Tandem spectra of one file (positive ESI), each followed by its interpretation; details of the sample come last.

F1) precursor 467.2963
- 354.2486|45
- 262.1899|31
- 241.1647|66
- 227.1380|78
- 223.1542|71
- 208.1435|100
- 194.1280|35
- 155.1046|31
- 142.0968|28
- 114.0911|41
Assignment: No confident match or formula. tR 3.1 min.

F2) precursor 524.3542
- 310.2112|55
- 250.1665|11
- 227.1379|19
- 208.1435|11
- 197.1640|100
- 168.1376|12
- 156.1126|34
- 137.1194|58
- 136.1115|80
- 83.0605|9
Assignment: Fragments with one fitting formula: 83.0605 C4H7N2+. tR 3.1 min.

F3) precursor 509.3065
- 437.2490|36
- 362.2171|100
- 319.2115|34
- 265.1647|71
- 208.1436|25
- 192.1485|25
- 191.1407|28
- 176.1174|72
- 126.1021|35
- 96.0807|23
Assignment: Fragments with one fitting formula: 126.1021 C6H12N3+, 96.0807 C6H10N+. tR 3.1 min.

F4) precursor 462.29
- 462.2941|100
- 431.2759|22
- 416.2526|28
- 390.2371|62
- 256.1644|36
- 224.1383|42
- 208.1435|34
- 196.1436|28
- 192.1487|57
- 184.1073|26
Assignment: Unassigned. tR 3.1 min.

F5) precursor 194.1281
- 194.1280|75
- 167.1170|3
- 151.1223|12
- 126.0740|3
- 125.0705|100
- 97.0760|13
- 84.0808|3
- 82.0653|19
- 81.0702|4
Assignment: Fragments with one fitting formula: 97.0760 C5H9N2+, 82.0653 C5H8N+. tR 3.1 min.

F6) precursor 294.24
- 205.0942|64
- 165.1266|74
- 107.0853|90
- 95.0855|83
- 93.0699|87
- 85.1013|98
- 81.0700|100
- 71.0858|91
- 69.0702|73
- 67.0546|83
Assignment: Fragments with one fitting formula: 93.0699 C7H9+, 85.1013 C6H13+, 81.0700 C6H9+, 71.0858 C5H11+, 69.0702 C5H9+, 67.0546 C5H7+. tR 3.1 min.

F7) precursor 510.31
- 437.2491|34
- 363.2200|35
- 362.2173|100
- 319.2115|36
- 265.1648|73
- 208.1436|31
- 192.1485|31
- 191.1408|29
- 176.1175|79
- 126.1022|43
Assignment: Fragments with one fitting formula: 126.1022 C6H12N3+. tR 3.1 min.

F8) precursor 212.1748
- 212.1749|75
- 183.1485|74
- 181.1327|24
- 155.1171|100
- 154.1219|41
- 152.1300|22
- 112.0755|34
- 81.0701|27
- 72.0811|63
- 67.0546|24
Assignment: Fragments with one fitting formula: 81.0701 C6H9+, 72.0811 C4H10N+, 67.0546 C5H7+. tR 3.1 min.

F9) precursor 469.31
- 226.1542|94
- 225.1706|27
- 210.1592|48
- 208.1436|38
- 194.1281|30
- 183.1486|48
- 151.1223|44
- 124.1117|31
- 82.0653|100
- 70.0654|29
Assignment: Fragments with one fitting formula: 124.1117 C8H14N+, 82.0653 C5H8N+, 70.0654 C4H8N+. tR 3.1 min.

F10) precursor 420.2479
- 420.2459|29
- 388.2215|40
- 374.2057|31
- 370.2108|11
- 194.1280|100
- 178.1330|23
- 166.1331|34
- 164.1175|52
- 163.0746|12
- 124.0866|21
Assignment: Fragments with one fitting formula: 124.0866 C6H10N3+. tR 3.1 min.

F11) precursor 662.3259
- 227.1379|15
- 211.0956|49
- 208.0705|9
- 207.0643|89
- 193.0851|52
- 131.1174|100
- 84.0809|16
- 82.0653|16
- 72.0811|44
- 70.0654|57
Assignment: Fragments with one fitting formula: 84.0809 C5H10N+, 82.0653 C5H8N+, 72.0811 C4H10N+, 70.0654 C4H8N+. tR 3.1 min.

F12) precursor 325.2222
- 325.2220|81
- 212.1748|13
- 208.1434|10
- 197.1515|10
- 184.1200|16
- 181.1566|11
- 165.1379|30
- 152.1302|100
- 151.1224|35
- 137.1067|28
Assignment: Unassigned. tR 3.1 min.

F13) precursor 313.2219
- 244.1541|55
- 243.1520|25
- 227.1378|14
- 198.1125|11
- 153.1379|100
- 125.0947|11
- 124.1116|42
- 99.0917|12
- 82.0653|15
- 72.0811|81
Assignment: Fragments with one fitting formula: 124.1116 C8H14N+, 99.0917 C5H11N2+, 82.0653 C5H8N+, 72.0811 C4H10N+. tR 3.1 min.

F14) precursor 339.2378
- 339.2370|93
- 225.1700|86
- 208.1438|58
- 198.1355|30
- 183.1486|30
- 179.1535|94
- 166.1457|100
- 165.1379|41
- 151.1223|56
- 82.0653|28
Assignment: Fragments with one fitting formula: 82.0653 C5H8N+. tR 3.1 min.

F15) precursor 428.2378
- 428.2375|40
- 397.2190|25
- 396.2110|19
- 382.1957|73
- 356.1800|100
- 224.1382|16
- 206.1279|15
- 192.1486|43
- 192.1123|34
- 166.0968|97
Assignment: Not annotated. tR 3.1 min.

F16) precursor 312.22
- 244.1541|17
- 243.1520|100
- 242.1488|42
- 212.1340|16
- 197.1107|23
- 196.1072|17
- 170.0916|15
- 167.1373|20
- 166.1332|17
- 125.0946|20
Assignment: Unassigned. tR 3.1 min.

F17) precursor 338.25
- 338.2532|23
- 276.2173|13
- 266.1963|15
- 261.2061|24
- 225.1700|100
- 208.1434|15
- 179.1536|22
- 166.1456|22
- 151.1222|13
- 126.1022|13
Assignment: Fragments with one fitting formula: 126.1022 C6H12N3+. tR 3.1 min.

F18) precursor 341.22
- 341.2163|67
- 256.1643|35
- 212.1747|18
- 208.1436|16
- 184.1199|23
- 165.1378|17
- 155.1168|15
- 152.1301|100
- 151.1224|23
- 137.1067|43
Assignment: Not annotated. tR 3.2 min.

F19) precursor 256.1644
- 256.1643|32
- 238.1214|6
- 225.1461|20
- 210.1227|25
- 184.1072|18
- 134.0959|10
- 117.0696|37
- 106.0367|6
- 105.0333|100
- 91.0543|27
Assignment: Fragments with one fitting formula: 134.0959 C9H12N+, 91.0543 C7H7+. tR 3.2 min.

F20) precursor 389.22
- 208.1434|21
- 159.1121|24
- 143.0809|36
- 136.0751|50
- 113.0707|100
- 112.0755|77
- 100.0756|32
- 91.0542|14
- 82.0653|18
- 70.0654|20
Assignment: Fragments with one fitting formula: 113.0707 C5H9N2O+, 91.0542 C7H7+, 82.0653 C5H8N+, 70.0654 C4H8N+. tR 3.2 min.

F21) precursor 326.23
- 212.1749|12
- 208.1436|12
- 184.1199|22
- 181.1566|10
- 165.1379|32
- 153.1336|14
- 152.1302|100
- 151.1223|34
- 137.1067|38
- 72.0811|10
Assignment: Fragments with one fitting formula: 72.0811 C4H10N+. tR 3.2 min.

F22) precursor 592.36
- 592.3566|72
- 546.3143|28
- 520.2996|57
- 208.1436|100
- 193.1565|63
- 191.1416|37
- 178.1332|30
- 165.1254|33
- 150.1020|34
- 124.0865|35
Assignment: Fragments with one fitting formula: 124.0865 C6H10N3+. tR 3.2 min.

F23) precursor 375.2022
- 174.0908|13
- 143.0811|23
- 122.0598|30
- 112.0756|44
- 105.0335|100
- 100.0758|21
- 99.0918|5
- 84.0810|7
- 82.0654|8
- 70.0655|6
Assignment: Fragments with one fitting formula: 143.0811 C6H11N2O2+, 100.0758 C5H10NO+, 99.0918 C5H11N2+, 84.0810 C5H10N+, 82.0654 C5H8N+, 70.0655 C4H8N+. tR 3.2 min.

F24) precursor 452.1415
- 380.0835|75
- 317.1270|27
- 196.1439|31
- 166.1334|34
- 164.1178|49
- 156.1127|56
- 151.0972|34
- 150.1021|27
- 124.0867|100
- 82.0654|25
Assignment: Fragments with one fitting formula: 166.1334 C9H16N3+, 164.1178 C9H14N3+, 156.1127 C7H14N3O+, 150.1021 C8H12N3+, 124.0867 C6H10N3+, 82.0654 C5H8N+. tR 3.2 min.

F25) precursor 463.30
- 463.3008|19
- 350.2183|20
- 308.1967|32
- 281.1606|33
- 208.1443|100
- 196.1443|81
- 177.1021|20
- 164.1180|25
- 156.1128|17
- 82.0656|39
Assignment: Fragments with one fitting formula: 164.1180 C9H14N3+, 156.1128 C7H14N3O+, 82.0656 C5H8N+. tR 3.2 min.

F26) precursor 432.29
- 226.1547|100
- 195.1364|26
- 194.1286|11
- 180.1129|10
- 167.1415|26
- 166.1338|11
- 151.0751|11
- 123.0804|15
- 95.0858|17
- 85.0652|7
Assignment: Fragments with one fitting formula: 166.1338 C9H16N3+, 95.0858 C7H11+, 85.0652 C5H9O+. tR 3.2 min.

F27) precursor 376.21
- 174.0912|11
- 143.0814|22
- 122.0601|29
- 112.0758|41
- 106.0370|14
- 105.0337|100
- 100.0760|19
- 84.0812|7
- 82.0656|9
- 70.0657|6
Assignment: Fragments with one fitting formula: 143.0814 C6H11N2O2+, 122.0601 C7H8NO+, 112.0758 C6H10NO+, 100.0760 C5H10NO+, 84.0812 C5H10N+, 82.0656 C5H8N+, 70.0657 C4H8N+. tR 3.2 min.

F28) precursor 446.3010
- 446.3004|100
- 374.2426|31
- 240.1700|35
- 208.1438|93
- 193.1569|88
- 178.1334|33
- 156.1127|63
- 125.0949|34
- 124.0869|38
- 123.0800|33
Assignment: Fragments with one fitting formula: 156.1127 C7H14N3O+, 124.0869 C6H10N3+. tR 3.2 min.

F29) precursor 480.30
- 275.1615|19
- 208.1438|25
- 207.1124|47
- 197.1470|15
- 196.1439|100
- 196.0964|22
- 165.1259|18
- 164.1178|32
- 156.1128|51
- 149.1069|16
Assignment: Fragments with one fitting formula: 164.1178 C9H14N3+, 156.1128 C7H14N3O+, 149.1069 C9H13N2+. tR 3.2 min.

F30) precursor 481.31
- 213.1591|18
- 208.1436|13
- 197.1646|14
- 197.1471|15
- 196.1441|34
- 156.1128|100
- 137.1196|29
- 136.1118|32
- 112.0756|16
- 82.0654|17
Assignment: Fragments with one fitting formula: 156.1128 C7H14N3O+, 136.1118 C9H14N+, 82.0654 C5H8N+. tR 3.2 min.

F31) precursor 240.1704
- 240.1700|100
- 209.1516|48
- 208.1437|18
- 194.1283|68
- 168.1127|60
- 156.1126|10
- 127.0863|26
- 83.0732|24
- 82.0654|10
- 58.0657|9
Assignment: Fragments with one fitting formula: 168.1127 C8H14N3O+, 82.0654 C5H8N+, 58.0657 C3H8N+. tR 3.2 min.

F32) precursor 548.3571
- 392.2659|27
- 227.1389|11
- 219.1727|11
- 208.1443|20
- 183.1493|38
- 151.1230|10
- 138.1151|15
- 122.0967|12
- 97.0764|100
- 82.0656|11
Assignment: Fragments with one fitting formula: 151.1230 C9H15N2+, 122.0967 C8H12N+, 97.0764 C5H9N2+, 82.0656 C5H8N+. tR 3.2 min.

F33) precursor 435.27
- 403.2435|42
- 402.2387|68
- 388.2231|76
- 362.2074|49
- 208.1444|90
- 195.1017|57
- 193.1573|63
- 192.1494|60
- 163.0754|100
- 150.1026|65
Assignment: Fragments with one fitting formula: 150.1026 C8H12N3+. tR 3.2 min.

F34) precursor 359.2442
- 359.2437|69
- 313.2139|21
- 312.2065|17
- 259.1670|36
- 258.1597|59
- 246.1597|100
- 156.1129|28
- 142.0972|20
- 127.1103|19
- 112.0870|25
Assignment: Fragments with one fitting formula: 156.1129 C7H14N3O+, 142.0972 C6H12N3O+, 112.0870 C5H10N3+. tR 3.2 min.

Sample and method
Source: Euphorbiaceae
Instrument: Q-Exactive Plus
Preparation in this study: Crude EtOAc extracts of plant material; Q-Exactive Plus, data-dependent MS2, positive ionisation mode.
Extract: ethyl acetate
Material: plant crude extract
Setting: New Caledonia
Method: Q-Exactive Plus, ddMS2, positive mode
Project: New Caledonian Euphorbiaceae part1
Keywords: euphorbiaceae, new-caledonia
